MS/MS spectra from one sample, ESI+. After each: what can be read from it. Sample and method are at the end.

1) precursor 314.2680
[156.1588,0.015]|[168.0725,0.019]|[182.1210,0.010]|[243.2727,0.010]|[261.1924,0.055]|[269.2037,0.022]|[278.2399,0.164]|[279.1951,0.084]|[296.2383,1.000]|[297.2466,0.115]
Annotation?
Best ion formula, uncertain: C18H36NO3+. Much of the strong signal is not assigned to this ion. Retention time: 9.7 min.

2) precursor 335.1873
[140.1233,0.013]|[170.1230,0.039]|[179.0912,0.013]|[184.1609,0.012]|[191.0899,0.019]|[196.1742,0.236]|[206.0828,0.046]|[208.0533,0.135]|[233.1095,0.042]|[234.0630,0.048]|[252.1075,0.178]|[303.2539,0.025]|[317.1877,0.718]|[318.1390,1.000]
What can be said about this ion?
The ion is C19H28ClN2O+. This scan alone may not settle the call. Much of the strong signal is not assigned to this ion. Retention time: 9.7 min.

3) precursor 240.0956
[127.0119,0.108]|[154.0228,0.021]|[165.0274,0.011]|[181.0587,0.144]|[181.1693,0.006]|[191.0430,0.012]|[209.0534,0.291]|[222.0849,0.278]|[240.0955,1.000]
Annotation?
Losses from the precursor: H2O to 222.0849, CH5N to 209.0534. No formula scored well. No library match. Retention time: 9.7 min.

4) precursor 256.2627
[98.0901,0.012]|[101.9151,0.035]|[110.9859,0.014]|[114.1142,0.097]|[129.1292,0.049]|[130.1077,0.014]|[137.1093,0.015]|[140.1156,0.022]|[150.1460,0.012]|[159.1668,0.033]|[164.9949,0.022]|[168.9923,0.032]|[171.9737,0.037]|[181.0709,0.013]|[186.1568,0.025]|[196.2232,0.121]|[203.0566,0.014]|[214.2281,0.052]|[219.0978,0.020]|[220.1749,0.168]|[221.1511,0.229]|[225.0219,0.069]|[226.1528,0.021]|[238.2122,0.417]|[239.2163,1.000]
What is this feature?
Best ion formula, uncertain: C16H34NO+. This scan alone may not settle the call. Much of the strong signal is not assigned to this ion. Retention time: 9.8 min.

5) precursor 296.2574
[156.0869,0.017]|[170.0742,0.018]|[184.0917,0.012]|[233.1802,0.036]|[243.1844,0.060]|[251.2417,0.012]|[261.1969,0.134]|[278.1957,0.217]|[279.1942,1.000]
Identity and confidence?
The ion is C18H34NO2+. This scan alone may not settle the call. Much of the strong signal is not assigned to this ion. Retention time: 9.9 min.

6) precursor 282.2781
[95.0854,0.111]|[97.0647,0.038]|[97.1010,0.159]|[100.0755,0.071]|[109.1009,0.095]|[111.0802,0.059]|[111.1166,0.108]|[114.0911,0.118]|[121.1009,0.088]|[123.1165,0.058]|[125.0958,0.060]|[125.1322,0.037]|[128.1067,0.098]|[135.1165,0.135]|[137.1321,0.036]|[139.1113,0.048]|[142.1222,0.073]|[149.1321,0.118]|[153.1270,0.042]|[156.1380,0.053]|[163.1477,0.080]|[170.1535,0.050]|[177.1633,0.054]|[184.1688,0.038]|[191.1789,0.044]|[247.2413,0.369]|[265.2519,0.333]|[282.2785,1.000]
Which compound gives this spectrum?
A weak lead: FA 18:1 amide, C18H35NO, [M+H]+. Confidence 0.53. Retention time: 10.0 min.
Peak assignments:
  282.2785 precursor
  265.2519 C18H33O+ (loss of NH3)
  247.2413 C18H31+ (loss of H2O + NH3)
  184.1688 C11H22NO+ (loss of C7H14)
  170.1535 C10H20NO+
  156.1380 C9H18NO+
  153.1270 C10H17O+
  149.1321 C11H17+
  142.1222 C8H16NO+
  139.1113 C9H15O+
  137.1321 C10H17+
  135.1165 C10H15+
  128.1067 C7H14NO+
  125.1322 C9H17+
  125.0958 C8H13O+
  123.1165 C9H15+
  121.1009 C9H13+
  114.0911 C6H12NO+
  111.1166 C8H15+
  111.0802 C7H11O+
  109.1009 C8H13+
  100.0755 C5H10NO+
  97.1010 C7H13+
  97.0647 C6H9O+
  95.0854 C7H11+

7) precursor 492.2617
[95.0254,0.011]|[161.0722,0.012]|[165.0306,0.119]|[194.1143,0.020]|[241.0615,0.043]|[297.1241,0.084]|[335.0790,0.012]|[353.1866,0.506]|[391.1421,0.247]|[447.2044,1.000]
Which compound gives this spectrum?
Losses from the precursor: C2H7N to 447.2044. Candidate ion formulas, none certain: C23H44NO6P2+, score 0.54. Top candidate: [M+H]+ of C23H43NO6P2. Under C23H44NO6P2+: assigned ions: 447.2044 C21H37O6P2+, 391.1421 C17H29O6P2+. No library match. Retention time: 10.0 min.

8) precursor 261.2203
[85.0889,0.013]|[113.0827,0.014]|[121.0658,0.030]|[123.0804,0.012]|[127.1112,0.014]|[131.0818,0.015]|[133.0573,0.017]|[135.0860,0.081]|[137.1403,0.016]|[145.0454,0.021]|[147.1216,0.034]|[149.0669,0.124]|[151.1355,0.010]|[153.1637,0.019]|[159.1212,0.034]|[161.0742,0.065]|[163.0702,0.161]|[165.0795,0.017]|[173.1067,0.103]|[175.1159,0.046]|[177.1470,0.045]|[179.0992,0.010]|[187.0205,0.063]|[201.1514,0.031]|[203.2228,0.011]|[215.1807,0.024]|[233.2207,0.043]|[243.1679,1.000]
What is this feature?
The ion is C18H29O+. This scan alone may not settle the call. Much of the strong signal is not assigned to this ion. Retention time: 10.1 min.

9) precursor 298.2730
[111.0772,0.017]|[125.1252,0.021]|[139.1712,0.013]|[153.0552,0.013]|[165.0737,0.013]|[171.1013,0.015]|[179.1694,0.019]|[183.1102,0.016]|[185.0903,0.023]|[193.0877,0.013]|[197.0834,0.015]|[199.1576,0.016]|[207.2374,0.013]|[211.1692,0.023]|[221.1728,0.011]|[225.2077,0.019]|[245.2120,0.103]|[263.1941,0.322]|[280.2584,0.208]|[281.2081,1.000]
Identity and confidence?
Best ion formula, uncertain: C18H36NO2+. This scan alone may not settle the call. Much of the strong signal is not assigned to this ion. Retention time: 10.1 min.

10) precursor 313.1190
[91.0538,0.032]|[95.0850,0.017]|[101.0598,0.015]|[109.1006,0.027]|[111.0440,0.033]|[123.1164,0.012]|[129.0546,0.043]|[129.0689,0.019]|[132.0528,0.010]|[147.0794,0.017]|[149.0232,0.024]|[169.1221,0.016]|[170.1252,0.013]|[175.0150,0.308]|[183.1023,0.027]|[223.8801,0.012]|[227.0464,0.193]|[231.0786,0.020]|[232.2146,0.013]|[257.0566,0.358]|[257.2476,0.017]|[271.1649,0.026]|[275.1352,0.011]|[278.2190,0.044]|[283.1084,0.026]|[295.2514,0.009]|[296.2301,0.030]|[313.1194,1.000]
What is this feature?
Losses from the precursor: C4H8 to 257.0566. Candidate ion formulas, none certain: C15H22O5P+, score 0.55; C16H22ClO4+, score 0.09. Top candidate: [M+H]+ of C15H21O5P. Under C15H22O5P+: fragments: 283.1084 C14H20O4P+, 257.0566 C11H14O5P+, 231.0786 C10H16O4P+, 227.0464 C10H12O4P+, 175.0150 C6H8O4P+, 169.1221 C10H17O2+, 147.0794 C10H11O+, 129.0689 C10H9+, 111.0440 C6H7O2+, 109.1006 C8H13+, 101.0598 C5H9O2+, 95.0850 C7H11+, 91.0538 C7H7+. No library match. Retention time: 10.3 min.

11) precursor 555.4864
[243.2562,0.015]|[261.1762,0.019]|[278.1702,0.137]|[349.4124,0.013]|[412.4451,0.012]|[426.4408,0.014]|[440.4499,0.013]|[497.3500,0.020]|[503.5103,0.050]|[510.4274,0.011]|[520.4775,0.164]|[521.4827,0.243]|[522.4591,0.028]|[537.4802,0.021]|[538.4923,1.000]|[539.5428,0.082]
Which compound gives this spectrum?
Best ion formula, uncertain: C36H63N2O2+. This scan alone may not settle the call. Much of the strong signal is not assigned to this ion. Retention time: 10.4 min.

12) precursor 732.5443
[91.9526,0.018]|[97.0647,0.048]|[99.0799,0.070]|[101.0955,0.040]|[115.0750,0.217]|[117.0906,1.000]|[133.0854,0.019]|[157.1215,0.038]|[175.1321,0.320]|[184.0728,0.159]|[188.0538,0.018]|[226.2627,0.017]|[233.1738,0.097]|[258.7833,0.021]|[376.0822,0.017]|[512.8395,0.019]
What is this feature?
[M+NH4]+ of C36H74O13, probably PPG (12), CC(O)COC(C)COC(C)COC(C)COC(C)COC(C)COC(C)COC(C)COC(C)COC(C)COC(C)COC(C)CO. Class: Organooxygen compounds. Confidence 0.88. Retention time: 10.4 min.
Peak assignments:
  233.1738 C12H25O4+
  184.0728 C9H12O4+•
  175.1321 C9H19O3+
  117.0906 C6H13O2+
  115.0750 C6H11O2+
  101.0955 C6H13O+
  99.0799 C6H11O+
  97.0647 C6H9O+
Candidates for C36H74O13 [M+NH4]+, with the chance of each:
  PPG (12), CC(O)COC(C)COC(C)COC(C)COC(C)COC(C)COC(C)COC(C)COC(C)COC(C)COC(C)COC(C)CO, p=88%
  none of these, p=12%

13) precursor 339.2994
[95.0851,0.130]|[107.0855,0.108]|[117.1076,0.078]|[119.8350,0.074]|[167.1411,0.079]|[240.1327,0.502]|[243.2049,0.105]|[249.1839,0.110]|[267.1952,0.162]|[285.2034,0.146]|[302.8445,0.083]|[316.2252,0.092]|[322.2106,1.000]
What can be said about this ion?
Best ion formula, uncertain: C20H39N2O2+. This scan alone may not settle the call. Retention time: 10.5 min.

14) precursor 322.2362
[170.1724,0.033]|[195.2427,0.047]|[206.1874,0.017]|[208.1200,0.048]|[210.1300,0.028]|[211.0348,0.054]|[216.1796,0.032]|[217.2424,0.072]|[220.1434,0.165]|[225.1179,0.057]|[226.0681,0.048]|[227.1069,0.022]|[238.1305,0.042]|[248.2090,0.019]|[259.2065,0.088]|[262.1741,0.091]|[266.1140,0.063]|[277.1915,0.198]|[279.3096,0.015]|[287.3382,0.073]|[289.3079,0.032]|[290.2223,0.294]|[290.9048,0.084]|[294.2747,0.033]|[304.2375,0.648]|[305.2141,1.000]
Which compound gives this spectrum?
Best ion formula, uncertain: C19H32NO3+. Retention time: 10.5 min.

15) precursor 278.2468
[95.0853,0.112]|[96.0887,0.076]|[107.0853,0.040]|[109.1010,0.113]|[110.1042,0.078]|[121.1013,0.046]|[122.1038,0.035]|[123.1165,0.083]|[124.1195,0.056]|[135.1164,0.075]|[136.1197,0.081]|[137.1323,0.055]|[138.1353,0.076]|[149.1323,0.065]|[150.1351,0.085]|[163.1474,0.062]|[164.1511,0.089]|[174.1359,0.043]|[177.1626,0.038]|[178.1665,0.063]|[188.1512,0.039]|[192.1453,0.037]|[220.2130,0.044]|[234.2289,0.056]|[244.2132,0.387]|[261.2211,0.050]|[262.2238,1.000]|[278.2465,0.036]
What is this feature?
The ion is C18H32NO+. This scan alone may not settle the call. Much of the strong signal is not assigned to this ion. Retention time: 10.6 min.

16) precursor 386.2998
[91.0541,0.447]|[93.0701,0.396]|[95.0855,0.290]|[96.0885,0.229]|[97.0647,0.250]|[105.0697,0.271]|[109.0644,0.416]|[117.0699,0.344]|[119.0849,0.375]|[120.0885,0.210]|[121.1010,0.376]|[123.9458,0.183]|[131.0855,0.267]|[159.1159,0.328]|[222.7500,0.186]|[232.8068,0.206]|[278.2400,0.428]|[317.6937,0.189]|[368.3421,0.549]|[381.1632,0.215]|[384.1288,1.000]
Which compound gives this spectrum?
By mass alone: 159.1159 C12H15+, 131.0855 C10H11+, 121.1010 C9H13+, 119.0849 C9H11+, 117.0699 C9H9+, 109.0644 C7H9O+, 105.0697 C8H9+, 97.0647 C6H9O+, 95.0855 C7H11+, 93.0701 C7H9+, 91.0541 C7H7+. Possible markers: 91.0541 (benzyl or tropylium). No formula scored well. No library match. Retention time: 10.7 min.

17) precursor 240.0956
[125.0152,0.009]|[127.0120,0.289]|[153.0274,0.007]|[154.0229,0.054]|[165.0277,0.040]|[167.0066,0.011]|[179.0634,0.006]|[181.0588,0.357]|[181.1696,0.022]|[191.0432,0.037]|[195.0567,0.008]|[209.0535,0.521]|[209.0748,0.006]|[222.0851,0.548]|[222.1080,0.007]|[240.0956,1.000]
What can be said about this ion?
Best ion formula, uncertain: C13H17ClNO+. What was isolated is the M+2 isotope of that ion. Retention time: 10.8 min.

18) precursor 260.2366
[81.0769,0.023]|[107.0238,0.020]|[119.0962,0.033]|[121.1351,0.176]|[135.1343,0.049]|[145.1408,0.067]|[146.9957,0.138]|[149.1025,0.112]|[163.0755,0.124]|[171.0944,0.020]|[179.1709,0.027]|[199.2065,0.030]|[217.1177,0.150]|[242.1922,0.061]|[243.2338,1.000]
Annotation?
Best ion formula, uncertain: C18H30N+. This scan alone may not settle the call. Much of the strong signal is not assigned to this ion. Retention time: 10.8 min.

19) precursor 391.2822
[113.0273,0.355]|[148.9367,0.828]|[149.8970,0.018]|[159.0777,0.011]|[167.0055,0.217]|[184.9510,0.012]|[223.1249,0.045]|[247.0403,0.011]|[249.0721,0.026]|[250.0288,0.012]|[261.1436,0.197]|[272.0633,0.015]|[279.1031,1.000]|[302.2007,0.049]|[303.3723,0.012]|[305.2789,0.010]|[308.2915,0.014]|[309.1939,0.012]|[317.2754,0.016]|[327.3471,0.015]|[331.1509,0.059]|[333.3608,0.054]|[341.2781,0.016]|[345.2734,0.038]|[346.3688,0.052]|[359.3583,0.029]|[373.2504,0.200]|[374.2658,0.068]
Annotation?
Best ion formula, uncertain: C24H39O4+. This scan alone may not settle the call. Much of the strong signal is not assigned to this ion. Retention time: 10.9 min.

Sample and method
Organism or sample type: Mus musculus
Acquired on: LTQ Orbitrap Velos
Material: brain cortex
Time: 4 days
Treatment: West Nile virus E218A mutant
Strain: C57BL/6J
Extract: MPLEx chloroform/methanol, lipid phase
Method: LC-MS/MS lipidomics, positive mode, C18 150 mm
Dataset: Mouse cortex lipidome response to West Nile Virus
